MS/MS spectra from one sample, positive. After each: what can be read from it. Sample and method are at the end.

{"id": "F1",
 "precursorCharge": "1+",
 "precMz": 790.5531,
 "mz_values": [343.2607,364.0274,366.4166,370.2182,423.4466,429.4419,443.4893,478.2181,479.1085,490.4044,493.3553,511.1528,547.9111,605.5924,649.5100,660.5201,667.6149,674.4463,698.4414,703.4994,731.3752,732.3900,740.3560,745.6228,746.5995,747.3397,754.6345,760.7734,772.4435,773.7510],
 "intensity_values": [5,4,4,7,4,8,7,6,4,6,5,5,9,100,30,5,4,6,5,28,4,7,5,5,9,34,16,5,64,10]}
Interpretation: Best ion formula, uncertain: C42H81NO10P+. A better scan would help confirm this. tR 21.8 min.

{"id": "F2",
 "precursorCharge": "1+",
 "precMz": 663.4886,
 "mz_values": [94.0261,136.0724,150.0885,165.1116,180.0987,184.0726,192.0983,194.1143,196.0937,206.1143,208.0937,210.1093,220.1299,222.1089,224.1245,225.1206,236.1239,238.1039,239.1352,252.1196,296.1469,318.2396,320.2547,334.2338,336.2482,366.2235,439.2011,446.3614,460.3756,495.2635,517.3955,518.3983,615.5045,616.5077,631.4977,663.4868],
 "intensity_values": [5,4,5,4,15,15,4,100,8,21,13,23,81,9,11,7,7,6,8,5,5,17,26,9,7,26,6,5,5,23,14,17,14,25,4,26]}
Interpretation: Best ion formula, uncertain: C36H68N2NaO7+. This spectrum alone may not be enough to confirm it. tR 22.0 min.
Peaks: m/z 663.4868 C36H68N2NaO7+ precursor; m/z 517.3955 C29H54N2NaO4+ (C7H14O3 lost); m/z 366.2235 C18H33NNaO5+; m/z 334.2338 C18H33NNaO3+; m/z 320.2547 C18H35NNaO2+; m/z 318.2396 C18H33NNaO2+; m/z 296.1469 C13H23NNaO5+; m/z 252.1196 C11H19NNaO4+; m/z 239.1352 C10H20N2NaO3+; m/z 238.1039 C10H17NNaO4+; m/z 225.1206 C9H18N2NaO3+; m/z 224.1245 C10H19NNaO3+; m/z 222.1089 C10H17NNaO3+; m/z 220.1299 C11H19NNaO2+; m/z 210.1093 C9H17NNaO3+; m/z 208.0937 C9H15NNaO3+; m/z 206.1143 C10H17NNaO2+; m/z 196.0937 C8H15NNaO3+; m/z 194.1143 C9H17NNaO2+; m/z 192.0983 C9H15NNaO2+; m/z 180.0987 C8H15NNaO2+; m/z 165.1116 C7H17O4+; m/z 150.0885 C7H13NNaO+; m/z 136.0724 C6H11NNaO+; m/z 94.0261 C3H5NNaO+
Possible structures for C36H68N2O7 [M+Na]+ (probability): 0.19 CC(C)CCCCCCCCCCCC(=O)OC(CCCCCCCCCCC(C)C)CC(=O)NCC(=O)NC(CO)C(=O)O; 0.04 Topostin D (D640), CCCCCCCCCCCCCC(CC(=O)NCC(=O)NC(CO)C(=O)O)OC(=O)CCCCCCCCCCCC(C)C; 0.03 NAGlySer 15:0/16:0, CCCCCCCCCCCCCCC(=O)OC(CCCCCCCC)CCCCCCC(=O)NCC(=O)NC(CO)C(=O)O; 0.03 CC(C)CCCCCCCCCCCC(CC(=O)NCC(=O)NC(CO)C(=O)O)OC(=O)CCCCCCCCCCC(C)C (in silico); 0.71 other

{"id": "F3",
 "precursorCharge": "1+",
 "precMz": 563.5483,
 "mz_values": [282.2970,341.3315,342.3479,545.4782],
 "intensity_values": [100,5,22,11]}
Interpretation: Composition C36H71N2O2+; not identified further. A better scan would help confirm this. Some main peaks are unassigned, so the spectrum may be mixed. tR 23.9 min.

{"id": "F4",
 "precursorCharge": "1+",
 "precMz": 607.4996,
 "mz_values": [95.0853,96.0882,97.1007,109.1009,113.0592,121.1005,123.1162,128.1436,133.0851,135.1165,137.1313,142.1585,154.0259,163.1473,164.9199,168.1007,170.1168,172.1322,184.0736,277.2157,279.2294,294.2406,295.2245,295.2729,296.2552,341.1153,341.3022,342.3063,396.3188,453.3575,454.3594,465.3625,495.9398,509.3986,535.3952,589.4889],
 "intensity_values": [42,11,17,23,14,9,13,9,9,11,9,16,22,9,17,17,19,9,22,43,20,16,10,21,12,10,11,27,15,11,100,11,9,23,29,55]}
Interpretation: Best ion formula, uncertain: C36H67N2O5+. Another ion of the same compound would help confirm this. tR 24.6 min.

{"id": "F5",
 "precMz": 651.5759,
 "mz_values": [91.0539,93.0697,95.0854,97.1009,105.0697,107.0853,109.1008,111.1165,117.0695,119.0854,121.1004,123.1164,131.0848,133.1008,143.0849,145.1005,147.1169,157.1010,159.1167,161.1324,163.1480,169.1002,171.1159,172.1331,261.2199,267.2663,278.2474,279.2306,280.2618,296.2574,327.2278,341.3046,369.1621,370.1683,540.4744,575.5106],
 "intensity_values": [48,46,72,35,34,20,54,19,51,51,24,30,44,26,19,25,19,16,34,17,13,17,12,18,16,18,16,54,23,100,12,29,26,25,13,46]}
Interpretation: Small ions: 172.1331 C9H18NO2+, 171.1159 C13H15+, 169.1002 C13H13+, 163.1480 C12H19+, 161.1324 C12H17+, 159.1167 C12H15+, 157.1010 C12H13+, 147.1169 C11H15+, 145.1005 C11H13+, 143.0849 C11H11+, 133.1008 C10H13+, 131.0848 C10H11+, 123.1164 C9H15+, 121.1004 C9H13+, 119.0854 C9H11+, 117.0695 C9H9+, 111.1165 C8H15+, 109.1008 C8H13+, 107.0853 C8H11+, 105.0697 C8H9+, 97.1009 C7H13+, 95.0854 C7H11+, 93.0697 C7H9+, 91.0539 C7H7+. tR 26.5 min.

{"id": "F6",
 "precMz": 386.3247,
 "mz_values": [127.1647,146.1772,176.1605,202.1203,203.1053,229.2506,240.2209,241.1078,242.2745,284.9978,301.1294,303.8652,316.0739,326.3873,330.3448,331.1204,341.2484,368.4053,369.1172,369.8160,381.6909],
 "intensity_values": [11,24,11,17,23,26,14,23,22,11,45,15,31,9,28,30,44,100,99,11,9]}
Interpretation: Best ion formula, uncertain: C22H44NO4+. tR 27.7 min.

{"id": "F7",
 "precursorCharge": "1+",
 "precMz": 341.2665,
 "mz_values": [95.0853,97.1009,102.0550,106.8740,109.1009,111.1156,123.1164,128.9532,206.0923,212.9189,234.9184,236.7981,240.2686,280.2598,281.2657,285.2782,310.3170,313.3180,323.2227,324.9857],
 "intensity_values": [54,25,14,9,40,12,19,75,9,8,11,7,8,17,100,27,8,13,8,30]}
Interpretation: Best ion formula, uncertain: C20H37O4+. This spectrum alone may not be enough to confirm it. tR 27.7 min.

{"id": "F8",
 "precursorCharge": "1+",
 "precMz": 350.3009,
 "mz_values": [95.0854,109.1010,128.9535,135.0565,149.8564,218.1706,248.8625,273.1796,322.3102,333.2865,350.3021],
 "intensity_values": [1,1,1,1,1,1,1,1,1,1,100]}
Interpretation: Composition C20H41NNaO2+; not identified further. Another ion of the same compound would help confirm this. tR 27.8 min.

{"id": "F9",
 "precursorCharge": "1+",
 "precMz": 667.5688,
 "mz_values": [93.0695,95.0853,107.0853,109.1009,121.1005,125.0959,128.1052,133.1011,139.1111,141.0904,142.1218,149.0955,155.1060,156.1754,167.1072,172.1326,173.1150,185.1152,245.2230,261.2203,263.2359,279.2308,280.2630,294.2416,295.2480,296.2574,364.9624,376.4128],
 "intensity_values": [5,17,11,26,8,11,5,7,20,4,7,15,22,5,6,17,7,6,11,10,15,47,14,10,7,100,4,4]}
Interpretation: Small ions: 133.1011 C10H13+, 125.0959 C8H13O+, 121.1005 C9H13+, 109.1009 C8H13+, 107.0853 C8H11+, 95.0853 C7H11+, 93.0695 C7H9+. Tentative formulas, best first: C38H75N4O5+ 0.09. tR 29.3 min.

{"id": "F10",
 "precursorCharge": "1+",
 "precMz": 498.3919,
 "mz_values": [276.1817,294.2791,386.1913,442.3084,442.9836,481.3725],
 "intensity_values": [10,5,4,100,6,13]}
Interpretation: Composition C32H52NO3+; not identified further. A better scan would help confirm this. Some main peaks are unassigned, so the spectrum may be mixed. tR 30.6 min.

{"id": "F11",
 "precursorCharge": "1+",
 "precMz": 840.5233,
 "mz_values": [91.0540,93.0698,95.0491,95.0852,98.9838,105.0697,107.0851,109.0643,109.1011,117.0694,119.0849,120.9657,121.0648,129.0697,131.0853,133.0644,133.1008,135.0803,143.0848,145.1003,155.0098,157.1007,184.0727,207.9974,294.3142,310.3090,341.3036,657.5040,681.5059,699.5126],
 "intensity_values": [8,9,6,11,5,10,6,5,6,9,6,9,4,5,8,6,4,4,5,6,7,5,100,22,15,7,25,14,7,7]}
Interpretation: Small ions: 145.1003 C11H13+, 131.0853 C10H11+, 119.0849 C9H11+, 117.0694 C9H9+, 109.1011 C8H13+, 107.0851 C8H11+, 105.0697 C8H9+, 95.0852 C7H11+, 95.0491 C6H7O+, 93.0698 C7H9+, 91.0540 C7H7+. tR 31.9 min.

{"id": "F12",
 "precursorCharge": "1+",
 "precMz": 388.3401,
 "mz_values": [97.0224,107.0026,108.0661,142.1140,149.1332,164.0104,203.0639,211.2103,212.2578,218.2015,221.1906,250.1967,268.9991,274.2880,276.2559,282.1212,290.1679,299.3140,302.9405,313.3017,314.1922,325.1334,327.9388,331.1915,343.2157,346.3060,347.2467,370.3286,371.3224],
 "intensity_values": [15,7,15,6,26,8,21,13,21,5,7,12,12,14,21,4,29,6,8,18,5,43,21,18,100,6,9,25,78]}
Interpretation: Best ion formula, uncertain: C22H46NO4+. Some main peaks are unassigned, so the spectrum may be mixed. tR 33.0 min.

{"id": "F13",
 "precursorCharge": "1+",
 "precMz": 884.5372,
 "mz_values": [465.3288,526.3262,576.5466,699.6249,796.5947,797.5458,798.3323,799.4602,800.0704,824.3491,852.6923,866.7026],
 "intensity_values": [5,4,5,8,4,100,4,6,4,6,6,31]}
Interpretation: Best ion formula, uncertain: C50H79NO10P+. A better scan would help confirm this. tR 34.7 min.
Peaks: m/z 797.5458 C48H78O7P+ (C2HNO3 lost); m/z 526.3262 C28H49NO6P+

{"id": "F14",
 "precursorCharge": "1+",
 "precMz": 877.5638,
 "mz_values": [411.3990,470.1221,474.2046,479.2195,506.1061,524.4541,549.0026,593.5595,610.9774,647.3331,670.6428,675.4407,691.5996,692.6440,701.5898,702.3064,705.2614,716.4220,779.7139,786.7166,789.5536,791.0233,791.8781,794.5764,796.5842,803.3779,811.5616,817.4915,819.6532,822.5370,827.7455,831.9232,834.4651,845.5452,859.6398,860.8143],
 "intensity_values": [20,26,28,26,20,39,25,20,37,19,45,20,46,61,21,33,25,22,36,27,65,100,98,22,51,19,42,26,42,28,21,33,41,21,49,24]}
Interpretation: Best ion formula, uncertain: C48H82N2O10P+. Another ion of the same compound would help confirm this. tR 35.2 min.

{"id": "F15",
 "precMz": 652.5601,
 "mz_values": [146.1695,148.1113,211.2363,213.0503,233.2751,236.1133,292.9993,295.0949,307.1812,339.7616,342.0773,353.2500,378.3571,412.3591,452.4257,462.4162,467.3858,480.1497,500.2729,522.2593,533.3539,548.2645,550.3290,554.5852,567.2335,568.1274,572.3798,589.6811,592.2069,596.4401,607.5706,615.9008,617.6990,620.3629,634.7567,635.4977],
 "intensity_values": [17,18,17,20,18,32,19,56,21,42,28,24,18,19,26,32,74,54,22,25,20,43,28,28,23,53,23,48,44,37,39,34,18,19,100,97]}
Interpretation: Mass differences fit H3PO4 to 554.5852. Small ions: 148.1113 C10H14N+. tR 37.7 min.

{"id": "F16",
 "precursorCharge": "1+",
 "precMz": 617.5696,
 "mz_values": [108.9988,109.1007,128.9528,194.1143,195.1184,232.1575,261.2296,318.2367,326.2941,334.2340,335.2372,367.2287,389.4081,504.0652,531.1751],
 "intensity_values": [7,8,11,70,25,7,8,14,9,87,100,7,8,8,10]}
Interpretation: Small ions: 109.1007 C8H13+. Tentative formulas, best first: C37H77O6+ 0.31. tR 37.8 min.

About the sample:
Species: Mus musculus
Acquired on: LTQ Orbitrap Velos
Preparation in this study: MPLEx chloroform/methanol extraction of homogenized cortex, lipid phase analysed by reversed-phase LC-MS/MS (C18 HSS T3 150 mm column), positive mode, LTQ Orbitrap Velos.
Treatment: mock (PBS)
Strain: C57BL/6J
Material: brain cortex
Time: 6 days
Method: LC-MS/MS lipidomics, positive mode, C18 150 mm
Extract: MPLEx chloroform/methanol, lipid phase
Title: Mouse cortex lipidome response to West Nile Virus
Tags: omics, lipidomics, WNV
Repository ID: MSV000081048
